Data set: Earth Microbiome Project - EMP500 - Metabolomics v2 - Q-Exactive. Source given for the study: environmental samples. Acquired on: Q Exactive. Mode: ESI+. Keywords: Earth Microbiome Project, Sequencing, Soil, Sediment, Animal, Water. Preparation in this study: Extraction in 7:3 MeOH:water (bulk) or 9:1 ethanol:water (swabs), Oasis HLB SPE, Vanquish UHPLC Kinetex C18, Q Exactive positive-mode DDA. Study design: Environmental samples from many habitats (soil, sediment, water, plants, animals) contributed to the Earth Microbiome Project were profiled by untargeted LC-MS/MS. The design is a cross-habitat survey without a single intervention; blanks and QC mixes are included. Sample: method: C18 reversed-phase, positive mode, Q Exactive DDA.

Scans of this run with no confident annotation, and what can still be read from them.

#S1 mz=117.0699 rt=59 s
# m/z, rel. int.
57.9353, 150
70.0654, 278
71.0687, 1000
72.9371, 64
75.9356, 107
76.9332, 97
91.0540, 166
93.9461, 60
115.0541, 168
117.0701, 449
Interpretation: Fragments with one fitting formula: 115.0541 C9H7+, 91.0540 C7H7+. Possible markers: 91.0540 (benzyl or tropylium).

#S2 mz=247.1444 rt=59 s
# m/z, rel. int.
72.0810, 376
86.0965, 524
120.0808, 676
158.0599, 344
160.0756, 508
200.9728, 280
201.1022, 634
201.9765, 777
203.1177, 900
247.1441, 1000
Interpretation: Tentative composition C14H19N2O2+. A better scan would help confirm this. Estimated probability 0.83.
Annotated peaks: 247.1441 precursor | 203.1177 C12H15N2O+ | 201.1022 C12H13N2O+ | 160.0756 C10H10NO+ | 158.0599 C10H8NO+ | 120.0808 C8H10N+ | 86.0965 C5H12N+ | 72.0810 C4H10N+

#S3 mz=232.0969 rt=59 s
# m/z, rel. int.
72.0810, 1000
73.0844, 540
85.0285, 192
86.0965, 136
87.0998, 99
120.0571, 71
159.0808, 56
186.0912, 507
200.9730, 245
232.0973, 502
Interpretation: The ion is C13H14NO3+.

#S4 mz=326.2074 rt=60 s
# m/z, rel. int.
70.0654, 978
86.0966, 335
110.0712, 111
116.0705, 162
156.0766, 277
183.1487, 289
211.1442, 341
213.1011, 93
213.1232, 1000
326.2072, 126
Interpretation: Tentatively Ile-Pro-Pro, CCC(C)C(N)C(=O)N1CCCC1C(=O)N1CCCC1C(=O)O or a related isomer (C16H27N3O4, [M+H]+). Likely class: Polypeptides. Estimated probability 0.56.
Candidates for C16H27N3O4 [M+H]+, with the chance of each: Ile-Pro-Pro, CCC(C)C(N)C(=O)N1CCCC1C(=O)N1CCCC1C(=O)O (56%) | Leu-Pro-Pro, CC(C)CC(N)C(=O)N1CCCC1C(=O)N1CCCC1C(=O)O (13%) | not listed (31%)
Annotated peaks: 326.2072 precursor | 213.1232 C10H17N2O3+ | 211.1442 C11H19N2O2+ | 183.1487 C10H19N2O+ | 156.0766 C6H10N3O2+ | 116.0705 C5H10NO2+ | 110.0712 C5H8N3+ | 86.0966 C5H12N+ | 70.0654 C4H8N+

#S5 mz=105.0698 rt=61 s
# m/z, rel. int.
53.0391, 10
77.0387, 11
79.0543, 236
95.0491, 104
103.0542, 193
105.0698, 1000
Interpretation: The ion is C8H9+.

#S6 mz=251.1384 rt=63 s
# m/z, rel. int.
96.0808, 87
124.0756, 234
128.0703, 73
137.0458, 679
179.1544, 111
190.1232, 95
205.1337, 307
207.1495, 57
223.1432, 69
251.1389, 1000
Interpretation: Ion C13H19N2O3+, likely [M+H]+ of C13H18N2O3; structure open. Likely class: Carboxylic acids and derivatives. A better scan would help confirm this. Estimated probability 0.83.
Candidates for C13H18N2O3 [M+H]+, with the chance of each: 2-amino-5-[(2-phenylacetyl)amino]pentanoic acid, NC(CCCNC(=O)Cc1ccccc1)C(=O)O (in silico) (11%) | 2-amino-6-(phenylformamido)hexanoic acid, NC(CCCCNC(=O)c1ccccc1)C(=O)O (10%) | not listed (79%)
Annotated peaks: 251.1389 precursor | 223.1432 C12H19N2O2+ | 207.1495 C12H19N2O+ | 205.1337 C12H17N2O+ | 190.1232 C12H16NO+ | 179.1544 C11H19N2+ | 128.0703 C6H10NO2+ | 124.0756 C7H10NO+ | 96.0808 C6H10N+

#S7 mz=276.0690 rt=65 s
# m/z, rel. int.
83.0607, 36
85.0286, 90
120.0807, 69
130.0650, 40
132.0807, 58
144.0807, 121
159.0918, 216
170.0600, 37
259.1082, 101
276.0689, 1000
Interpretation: Fragments with one fitting formula: 144.0807 C10H10N+, 132.0807 C9H10N+, 130.0650 C9H8N+, 120.0807 C8H10N+, 85.0286 C4H5O2+, 83.0607 C4H7N2+. Possible markers: 130.0650 (indole methylene), 120.0807 (phenylalanine immonium).

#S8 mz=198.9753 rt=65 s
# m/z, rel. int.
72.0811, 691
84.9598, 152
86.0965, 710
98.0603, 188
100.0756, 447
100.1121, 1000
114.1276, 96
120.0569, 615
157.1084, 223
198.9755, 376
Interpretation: No confident match or formula.

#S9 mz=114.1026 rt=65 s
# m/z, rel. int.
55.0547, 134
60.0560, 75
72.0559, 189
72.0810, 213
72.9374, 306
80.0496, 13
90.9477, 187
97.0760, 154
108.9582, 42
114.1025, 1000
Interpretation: Tentative composition C5H12N3+. Estimated probability 0.90.
Candidates for C5H11N3 [M+H]+, with the chance of each: 4,5-dimethyl-4,5-dihydro-1H-imidazol-2-amine, CC1N=C(N)NC1C (10%) | 2-(2-methylprop-1-enyl)guanidine, CC(C)=CN=C(N)N (10%) | pyrrolidine-1-carboximidamide, N=C(N)N1CCCC1 (3%) | not listed (77%)
Annotated peaks: 114.1025 precursor | 97.0760 C5H9N2+ | 72.0810 C4H10N+ | 55.0547 C4H7+

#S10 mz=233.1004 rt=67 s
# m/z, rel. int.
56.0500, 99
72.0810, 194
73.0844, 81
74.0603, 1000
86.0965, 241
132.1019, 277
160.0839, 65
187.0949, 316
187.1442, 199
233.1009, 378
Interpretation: Tentative composition C13H14NO3+. What was isolated is the M+1 isotope of that ion.

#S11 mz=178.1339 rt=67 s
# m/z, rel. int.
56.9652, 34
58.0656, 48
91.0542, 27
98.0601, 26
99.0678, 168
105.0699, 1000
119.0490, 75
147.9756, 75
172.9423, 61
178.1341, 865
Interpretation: Tentative composition C10H16N3+. A better scan would help confirm this. Estimated probability 0.72.
Candidates for C10H15N3 [M+H]+, with the chance of each: Bethanidine, CN=C(NC)NCc1ccccc1 (14%) | not listed (86%)
Annotated peaks: 178.1341 precursor | 105.0699 C8H9+ | 58.0656 C3H8N+

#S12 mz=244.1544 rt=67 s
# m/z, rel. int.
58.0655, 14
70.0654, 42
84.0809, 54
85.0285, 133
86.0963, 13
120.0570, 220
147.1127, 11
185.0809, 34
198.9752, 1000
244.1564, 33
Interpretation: The ion is C12H22NO4+. A better scan would help confirm this. Much of the strong signal is not assigned to this ion.

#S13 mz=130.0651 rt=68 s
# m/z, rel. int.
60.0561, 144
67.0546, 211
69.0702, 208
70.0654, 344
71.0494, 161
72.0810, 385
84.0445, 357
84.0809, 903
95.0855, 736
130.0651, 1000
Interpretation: Tentative composition C9H8N+. A better scan would help confirm this. Much of the strong signal is not assigned to this ion.

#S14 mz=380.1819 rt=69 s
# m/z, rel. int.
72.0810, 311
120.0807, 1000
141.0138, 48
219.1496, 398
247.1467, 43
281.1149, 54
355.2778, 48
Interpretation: Tentatively Val-Phe-Asp, CC(C)C(N)C(=O)NC(Cc1ccccc1)C(=O)NC(CC(=O)O)C(=O)O or a related isomer (C18H25N3O6, [M+H]+). Likely class: Polypeptides. Estimated probability 0.62.
Candidates for C18H25N3O6 [M+H]+, with the chance of each: Val-Phe-Asp, CC(C)C(N)C(=O)NC(Cc1ccccc1)C(=O)NC(CC(=O)O)C(=O)O (62%) | not listed (38%)
Annotated peaks: 219.1496 C13H19N2O+ | 120.0807 C8H10N+ | 72.0810 C4H10N+

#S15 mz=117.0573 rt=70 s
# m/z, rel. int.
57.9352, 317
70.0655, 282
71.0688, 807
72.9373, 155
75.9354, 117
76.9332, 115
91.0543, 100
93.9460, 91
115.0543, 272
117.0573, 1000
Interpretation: No confident match or formula.

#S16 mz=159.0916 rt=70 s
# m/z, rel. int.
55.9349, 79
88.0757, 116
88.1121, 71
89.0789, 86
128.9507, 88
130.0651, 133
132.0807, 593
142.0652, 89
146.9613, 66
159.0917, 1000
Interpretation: Ion C10H11N2+, likely [M+H]+ of C10H10N2; structure open. Estimated probability 0.88.
Annotated peaks: 159.0917 precursor | 142.0652 C10H8N+ | 132.0807 C9H10N+ | 130.0651 C9H8N+

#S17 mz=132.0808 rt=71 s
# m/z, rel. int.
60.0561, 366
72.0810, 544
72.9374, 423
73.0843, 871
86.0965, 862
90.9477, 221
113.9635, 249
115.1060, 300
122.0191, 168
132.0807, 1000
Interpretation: Tentative composition C9H10N+. Much of the strong signal is not assigned to this ion.

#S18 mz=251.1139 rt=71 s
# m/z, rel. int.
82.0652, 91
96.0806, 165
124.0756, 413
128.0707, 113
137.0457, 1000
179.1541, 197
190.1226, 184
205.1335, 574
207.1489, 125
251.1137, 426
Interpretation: Ion C11H15N4O3+, likely [M+H]+ of C11H14N4O3; structure open. Estimated probability 0.81.
Candidates for C11H14N4O3 [M+H]+, with the chance of each: Aristeromycin M, CC1CC(n2cnc3c(=O)[nH]cnc32)C(O)C1O (4%) | O=c1[nH]cnc2c1ncn2C1CC(CO)C1CO (4%) | O=c1[nH]cnc2c1ncn2CC1(CO)CC1CO (3%) | not listed (89%)
Annotated peaks: 251.1137 precursor | 137.0457 C5H5N4O+ | 128.0707 C6H10NO2+ | 124.0756 C7H10NO+ | 96.0806 C6H10N+ | 82.0652 C5H8N+

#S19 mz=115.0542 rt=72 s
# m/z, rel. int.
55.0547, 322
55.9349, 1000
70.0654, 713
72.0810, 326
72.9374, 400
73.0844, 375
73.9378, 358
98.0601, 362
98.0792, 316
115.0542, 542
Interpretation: Likely inorganic or metal-containing ion. A better scan would help confirm this. Estimated probability 0.78.

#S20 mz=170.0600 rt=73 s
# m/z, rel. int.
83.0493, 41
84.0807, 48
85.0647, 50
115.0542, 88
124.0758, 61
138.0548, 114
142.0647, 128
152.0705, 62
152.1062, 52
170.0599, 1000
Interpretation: Ion C11H8NO+, likely [M+H]+ of C11H7NO; structure open.

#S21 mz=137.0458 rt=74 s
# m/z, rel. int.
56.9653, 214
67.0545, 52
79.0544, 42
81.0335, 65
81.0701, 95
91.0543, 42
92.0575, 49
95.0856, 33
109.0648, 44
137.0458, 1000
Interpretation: The ion is C5H5N4O+. A better scan would help confirm this.

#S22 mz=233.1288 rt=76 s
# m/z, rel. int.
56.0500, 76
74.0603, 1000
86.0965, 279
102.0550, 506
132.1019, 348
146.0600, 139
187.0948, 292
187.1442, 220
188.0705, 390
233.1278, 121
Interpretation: Ion C13H17N2O2+, likely [M+H]+ of C13H16N2O2; structure open. Estimated probability 0.88.
Candidates for C13H16N2O2 [M+H]+, with the chance of each: 2-(dimethylamino)-3-(1H-indol-3-yl)propanoic acid, CN(C)C(Cc1c[nH]c2ccccc12)C(=O)O (28%) | not listed (72%)
Annotated peaks: 233.1278 precursor | 188.0705 C11H10NO2+ | 146.0600 C9H8NO+ | 102.0550 C4H8NO2+ | 86.0965 C5H12N+ | 74.0603 C3H8NO+ | 56.0500 C3H6N+

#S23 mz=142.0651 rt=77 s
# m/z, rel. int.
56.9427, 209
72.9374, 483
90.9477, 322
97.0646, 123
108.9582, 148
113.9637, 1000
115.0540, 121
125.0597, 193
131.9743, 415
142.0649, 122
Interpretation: Tentative composition C10H8N+. May be an in-source fragment. Much of the strong signal is not assigned to this ion.

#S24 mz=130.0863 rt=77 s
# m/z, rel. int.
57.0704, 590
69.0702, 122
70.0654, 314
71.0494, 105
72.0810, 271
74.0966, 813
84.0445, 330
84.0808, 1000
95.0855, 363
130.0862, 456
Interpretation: Ion C6H12NO2+, likely [M+H]+ of C6H11NO2; structure open. Estimated probability 0.87.
Candidates for C6H11NO2 [M+H]+, with the chance of each: Pipecolic acid, O=C(O)C1CCCCN1 (20%) | cycloleucine, NC1(C(=O)O)CCCC1 (4%) | 2-imino-3-methylpentanoic acid, CCC(C)C(=N)C(=O)O (4%) | N-(2-methylpropyl)-2-oxoacetamide, CC(C)CNC(=O)C=O (3%) | not listed (69%)
Annotated peaks: 130.0862 precursor | 84.0808 C5H10N+ | 84.0445 C4H6NO+ | 74.0966 C4H12N+ | 72.0810 C4H10N+ | 71.0494 C4H7O+ | 70.0654 C4H8N+ | 69.0702 C5H9+ | 57.0704 C4H9+

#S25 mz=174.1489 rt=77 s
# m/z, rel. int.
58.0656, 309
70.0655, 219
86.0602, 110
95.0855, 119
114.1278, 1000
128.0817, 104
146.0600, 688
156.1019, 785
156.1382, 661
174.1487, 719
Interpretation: Ion C9H20NO2+, likely [M+H]+ of C9H19NO2; structure open. Estimated probability 0.83.
Annotated peaks: 174.1487 precursor | 156.1382 C9H18NO+ | 114.1278 C7H16N+ | 95.0855 C7H11+ | 86.0602 C4H8NO+ | 70.0655 C4H8N+ | 58.0656 C3H8N+

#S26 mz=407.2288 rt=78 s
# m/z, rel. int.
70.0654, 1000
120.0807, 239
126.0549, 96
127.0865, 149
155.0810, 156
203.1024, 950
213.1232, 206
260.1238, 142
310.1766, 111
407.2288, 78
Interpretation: Ion C20H31N4O5+, likely [M+H]+ of C20H30N4O5; structure open. Estimated probability 0.82.
Candidates for C20H30N4O5 [M+H]+, with the chance of each: O=C(O)C1CCCN1C(=O)C1CCCN1C(=O)C1CCCN1C(=O)C1CCCN1 (in silico) (18%) | O=C(OC(=O)C1CCCN1C(=O)C1CCCN1)C1CCCN1C(=O)C1CCCN1 (7%) | not listed (75%)
Annotated peaks: 407.2288 precursor | 310.1766 C15H24N3O4+ | 260.1238 C10H18N3O5+ | 213.1232 C10H17N2O3+ | 203.1024 C8H15N2O4+ | 155.0810 C7H11N2O2+ | 127.0865 C6H11N2O+ | 126.0549 C6H8NO2+ | 120.0807 C8H10N+ | 70.0654 C4H8N+

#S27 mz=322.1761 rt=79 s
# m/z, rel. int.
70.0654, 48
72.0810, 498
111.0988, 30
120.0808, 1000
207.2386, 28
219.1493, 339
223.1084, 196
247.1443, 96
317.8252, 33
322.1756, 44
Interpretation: Likely Val-Phe-Gly, CC(C)C(N)C(=O)NC(Cc1ccccc1)C(=O)NCC(=O)O or a close isomer (C16H23N3O4, [M+H]+). Likely class: Polypeptides. Estimated probability 0.73.
Candidates for C16H23N3O4 [M+H]+, with the chance of each: Val-Phe-Gly, CC(C)C(N)C(=O)NC(Cc1ccccc1)C(=O)NCC(=O)O (73%) | not listed (27%)
Annotated peaks: 322.1756 precursor | 247.1443 C14H19N2O2+ | 223.1084 C11H15N2O3+ | 219.1493 C13H19N2O+ | 120.0808 C8H10N+ | 72.0810 C4H10N+ | 70.0654 C4H8N+

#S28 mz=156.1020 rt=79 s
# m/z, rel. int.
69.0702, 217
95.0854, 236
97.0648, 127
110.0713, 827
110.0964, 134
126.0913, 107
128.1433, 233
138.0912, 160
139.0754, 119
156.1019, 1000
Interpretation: The ion is C8H14NO2+. Estimated probability 0.91.
Annotated peaks: 156.1019 precursor | 139.0754 C8H11O2+ | 138.0912 C8H12NO+ | 126.0913 C7H12NO+ | 110.0964 C7H12N+ | 97.0648 C6H9O+ | 95.0854 C7H11+ | 69.0702 C5H9+

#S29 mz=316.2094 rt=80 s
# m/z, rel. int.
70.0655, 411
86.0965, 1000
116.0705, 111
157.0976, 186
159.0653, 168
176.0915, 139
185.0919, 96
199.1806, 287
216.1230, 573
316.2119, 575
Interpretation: Fragments with one fitting formula: 116.0705 C5H10NO2+, 86.0965 C5H12N+, 70.0655 C4H8N+. Possible markers: 86.0965 (leucine or isoleucine immonium), 70.0655 (proline immonium).

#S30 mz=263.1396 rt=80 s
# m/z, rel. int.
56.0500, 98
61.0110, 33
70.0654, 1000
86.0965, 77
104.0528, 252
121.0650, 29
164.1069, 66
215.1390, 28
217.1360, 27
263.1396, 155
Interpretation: Tentatively Prolylyphenylalanine, O=C(O)C(Cc1ccccc1)NC(=O)C1CCCN1 or a related isomer (C14H18N2O3, [M+H]+). Likely class: Carboxylic acids and derivatives. Estimated probability 0.67.
Candidates for C14H18N2O3 [M+H]+, with the chance of each: Prolylyphenylalanine, O=C(O)C(Cc1ccccc1)NC(=O)C1CCCN1 (67%) | not listed (33%)
Annotated peaks: 263.1396 precursor | 164.1069 C10H14NO+ | 86.0965 C5H12N+ | 70.0654 C4H8N+ | 56.0500 C3H6N+
